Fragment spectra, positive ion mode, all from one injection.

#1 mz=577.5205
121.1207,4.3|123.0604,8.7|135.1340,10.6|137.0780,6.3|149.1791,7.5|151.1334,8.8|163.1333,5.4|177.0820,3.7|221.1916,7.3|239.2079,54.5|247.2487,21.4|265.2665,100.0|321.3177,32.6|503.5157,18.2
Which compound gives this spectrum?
Composition C37H69O4+; not identified further. This scan alone may not settle the call. Much of the strong signal is not assigned to this ion. It comes off at 1007 s.

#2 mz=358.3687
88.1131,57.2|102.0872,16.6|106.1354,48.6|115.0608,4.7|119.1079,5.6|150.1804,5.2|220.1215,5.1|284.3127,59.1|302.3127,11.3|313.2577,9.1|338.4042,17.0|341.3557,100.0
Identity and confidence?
Composition C22H48NO2+; not identified further. Much of the strong signal is not assigned to this ion. It comes off at 985 s.

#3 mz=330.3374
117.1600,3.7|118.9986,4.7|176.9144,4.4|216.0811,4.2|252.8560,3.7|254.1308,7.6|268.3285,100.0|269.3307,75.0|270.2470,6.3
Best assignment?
Tentative composition C20H44NO2+. Much of the strong signal is not assigned to this ion. It comes off at 993 s.

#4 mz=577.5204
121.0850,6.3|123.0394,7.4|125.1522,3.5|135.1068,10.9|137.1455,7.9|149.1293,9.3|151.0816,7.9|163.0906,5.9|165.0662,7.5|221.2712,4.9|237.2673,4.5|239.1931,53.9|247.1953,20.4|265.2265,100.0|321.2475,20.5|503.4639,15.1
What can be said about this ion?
Tentative composition C37H69O4+. Much of the strong signal is not assigned to this ion. It comes off at 1014 s.

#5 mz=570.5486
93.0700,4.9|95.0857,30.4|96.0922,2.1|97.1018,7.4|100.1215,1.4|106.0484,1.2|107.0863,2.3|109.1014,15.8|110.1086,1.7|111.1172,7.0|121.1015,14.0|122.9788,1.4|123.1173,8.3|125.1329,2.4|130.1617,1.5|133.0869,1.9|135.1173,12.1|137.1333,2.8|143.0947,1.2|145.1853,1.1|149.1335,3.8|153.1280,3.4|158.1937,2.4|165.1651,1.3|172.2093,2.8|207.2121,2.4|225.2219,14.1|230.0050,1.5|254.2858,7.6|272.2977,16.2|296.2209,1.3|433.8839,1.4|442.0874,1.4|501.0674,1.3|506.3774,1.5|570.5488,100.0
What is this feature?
Tentative composition C35H72NO4+. This scan alone may not settle the call. Estimated probability 0.69. It comes off at 990 s.
Assigned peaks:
m/z 570.5488 C35H72NO4+ (precursor)
m/z 254.2858 C17H36N+
m/z 225.2219 C15H29O+
m/z 207.2121 C15H27+
m/z 165.1651 C12H21+
m/z 153.1280 C10H17O+
m/z 149.1335 C11H17+
m/z 137.1333 C10H17+
m/z 135.1173 C10H15+
m/z 125.1329 C9H17+
m/z 123.1173 C9H15+
m/z 121.1015 C9H13+
m/z 111.1172 C8H15+
m/z 109.1014 C8H13+
m/z 107.0863 C8H11+
m/z 97.1018 C7H13+
m/z 95.0857 C7H11+
m/z 93.0700 C7H9+

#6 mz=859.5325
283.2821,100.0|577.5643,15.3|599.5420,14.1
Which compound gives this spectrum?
Tentative composition C43H81NaO13P+. This scan alone may not settle the call. Much of the strong signal is not assigned to this ion. It comes off at 1015 s.

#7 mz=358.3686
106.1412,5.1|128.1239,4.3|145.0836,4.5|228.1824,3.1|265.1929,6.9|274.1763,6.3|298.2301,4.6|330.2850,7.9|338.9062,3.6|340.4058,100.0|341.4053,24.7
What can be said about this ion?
Tentative composition C22H48NO2+. It comes off at 1013 s.

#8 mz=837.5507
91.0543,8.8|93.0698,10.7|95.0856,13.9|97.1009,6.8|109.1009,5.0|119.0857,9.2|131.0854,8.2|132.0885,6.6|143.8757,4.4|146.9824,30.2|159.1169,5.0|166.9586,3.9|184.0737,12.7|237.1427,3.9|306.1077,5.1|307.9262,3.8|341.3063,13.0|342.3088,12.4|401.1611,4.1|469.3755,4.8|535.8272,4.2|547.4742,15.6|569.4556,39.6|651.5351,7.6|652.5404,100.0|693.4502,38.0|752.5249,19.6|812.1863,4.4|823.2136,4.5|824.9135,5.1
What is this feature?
Tentative composition C46H79NO10P+. Likely class: Glycerophospholipids. What was isolated is the M+1 isotope of that ion. Estimated probability 0.89. It comes off at 1017 s.

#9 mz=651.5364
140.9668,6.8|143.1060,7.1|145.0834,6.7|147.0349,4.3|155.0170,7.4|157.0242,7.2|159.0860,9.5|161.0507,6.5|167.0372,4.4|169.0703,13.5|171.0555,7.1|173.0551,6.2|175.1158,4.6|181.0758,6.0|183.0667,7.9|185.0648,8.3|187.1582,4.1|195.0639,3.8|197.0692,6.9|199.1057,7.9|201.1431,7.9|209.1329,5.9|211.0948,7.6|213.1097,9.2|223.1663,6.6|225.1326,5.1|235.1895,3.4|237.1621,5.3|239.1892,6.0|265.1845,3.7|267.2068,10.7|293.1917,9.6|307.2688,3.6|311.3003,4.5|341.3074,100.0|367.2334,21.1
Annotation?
Tentative composition C43H71O4+. It comes off at 1010 s.
Assigned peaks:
m/z 341.3074 C21H41O3+
m/z 293.1917 C21H25O+
m/z 209.1329 C16H17+

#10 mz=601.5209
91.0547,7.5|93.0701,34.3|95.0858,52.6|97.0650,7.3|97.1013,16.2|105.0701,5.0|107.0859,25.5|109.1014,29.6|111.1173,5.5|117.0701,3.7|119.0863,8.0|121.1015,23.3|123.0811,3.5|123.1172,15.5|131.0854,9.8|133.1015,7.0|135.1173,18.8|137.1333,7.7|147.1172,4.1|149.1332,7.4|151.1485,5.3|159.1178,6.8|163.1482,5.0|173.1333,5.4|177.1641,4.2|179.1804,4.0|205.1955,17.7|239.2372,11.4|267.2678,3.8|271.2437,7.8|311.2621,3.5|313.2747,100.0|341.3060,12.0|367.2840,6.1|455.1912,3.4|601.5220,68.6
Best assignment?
Tentative composition C39H69O4+. It comes off at 996 s.
Assigned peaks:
m/z 601.5220 C39H69O4+ (precursor)
m/z 367.2840 C22H39O4+
m/z 341.3060 C21H41O3+
m/z 313.2747 C19H37O3+
m/z 271.2437 C20H31+
m/z 239.2372 C16H31O+
m/z 205.1955 C15H25+
m/z 179.1804 C13H23+
m/z 177.1641 C13H21+
m/z 173.1333 C13H17+
m/z 163.1482 C12H19+
m/z 159.1178 C12H15+
m/z 151.1485 C11H19+
m/z 149.1332 C11H17+
m/z 147.1172 C11H15+
m/z 137.1333 C10H17+
m/z 135.1173 C10H15+
m/z 133.1015 C10H13+
m/z 131.0854 C10H11+
m/z 123.1172 C9H15+
m/z 121.1015 C9H13+
m/z 119.0863 C9H11+
m/z 111.1173 C8H15+
m/z 109.1014 C8H13+
m/z 107.0859 C8H11+
m/z 105.0701 C8H9+
m/z 97.1013 C7H13+
m/z 97.0650 C6H9O+
m/z 95.0858 C7H11+
m/z 93.0701 C7H9+
m/z 91.0547 C7H7+

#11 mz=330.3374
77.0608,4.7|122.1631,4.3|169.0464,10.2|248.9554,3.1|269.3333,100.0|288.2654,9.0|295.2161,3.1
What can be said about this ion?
Tentative composition C20H44NO2+. Much of the strong signal is not assigned to this ion. It comes off at 1003 s.

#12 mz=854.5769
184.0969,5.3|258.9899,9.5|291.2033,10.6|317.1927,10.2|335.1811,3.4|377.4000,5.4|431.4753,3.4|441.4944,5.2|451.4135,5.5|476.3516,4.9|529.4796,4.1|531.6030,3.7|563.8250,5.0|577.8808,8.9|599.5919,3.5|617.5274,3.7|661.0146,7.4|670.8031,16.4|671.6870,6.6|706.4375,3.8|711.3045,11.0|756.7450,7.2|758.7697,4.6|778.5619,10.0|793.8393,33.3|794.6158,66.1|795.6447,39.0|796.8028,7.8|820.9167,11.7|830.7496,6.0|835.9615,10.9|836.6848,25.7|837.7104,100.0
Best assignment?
Tentative composition C43H85NO13P+. Much of the strong signal is not assigned to this ion. It comes off at 1021 s.

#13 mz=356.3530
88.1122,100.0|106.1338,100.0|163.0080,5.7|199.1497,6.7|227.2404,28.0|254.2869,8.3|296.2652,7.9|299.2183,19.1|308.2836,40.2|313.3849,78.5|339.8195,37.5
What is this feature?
C22H46NO2+; most likely C22H45NO2 as [M+H]+. No structure assigned. Much of the strong signal is not assigned to this ion. It comes off at 1014 s.

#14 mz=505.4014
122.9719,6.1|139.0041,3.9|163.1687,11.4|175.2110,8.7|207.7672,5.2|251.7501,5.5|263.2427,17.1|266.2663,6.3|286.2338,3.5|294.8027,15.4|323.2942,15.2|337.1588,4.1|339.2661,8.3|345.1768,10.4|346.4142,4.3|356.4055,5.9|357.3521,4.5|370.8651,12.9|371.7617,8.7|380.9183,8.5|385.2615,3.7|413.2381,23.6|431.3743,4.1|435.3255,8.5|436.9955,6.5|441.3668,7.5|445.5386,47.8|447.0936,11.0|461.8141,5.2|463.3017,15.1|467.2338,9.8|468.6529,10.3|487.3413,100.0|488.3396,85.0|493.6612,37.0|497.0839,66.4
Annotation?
Tentative composition C30H53N2O4+. This scan alone may not settle the call. Much of the strong signal is not assigned to this ion. It comes off at 992 s.

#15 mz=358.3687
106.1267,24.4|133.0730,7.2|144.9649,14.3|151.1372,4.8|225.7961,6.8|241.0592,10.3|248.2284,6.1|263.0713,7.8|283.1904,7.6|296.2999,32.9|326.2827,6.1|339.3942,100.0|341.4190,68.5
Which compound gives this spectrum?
Tentative composition C22H48NO2+. It comes off at 1004 s.

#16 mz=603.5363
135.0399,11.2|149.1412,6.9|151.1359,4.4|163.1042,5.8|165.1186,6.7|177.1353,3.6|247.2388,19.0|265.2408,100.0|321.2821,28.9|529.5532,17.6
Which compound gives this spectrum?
Tentative composition C39H71O4+. This scan alone may not settle the call. Much of the strong signal is not assigned to this ion. It comes off at 1018 s.

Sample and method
Sample origin: Homo sapiens
Mass spectrometer: LTQ Orbitrap Velos
Study design: Lipidomics of human HEK293T cells to see how SARS-CoV-2 changes host lipids. Cells were either infected with SARS-CoV-2 or mock-infected, or transfected with individual viral proteins or an empty vector control.
Sample: treatment: viral protein orf6 plasmid; strain: HEK293T; material: cells; time: 48 h
Project: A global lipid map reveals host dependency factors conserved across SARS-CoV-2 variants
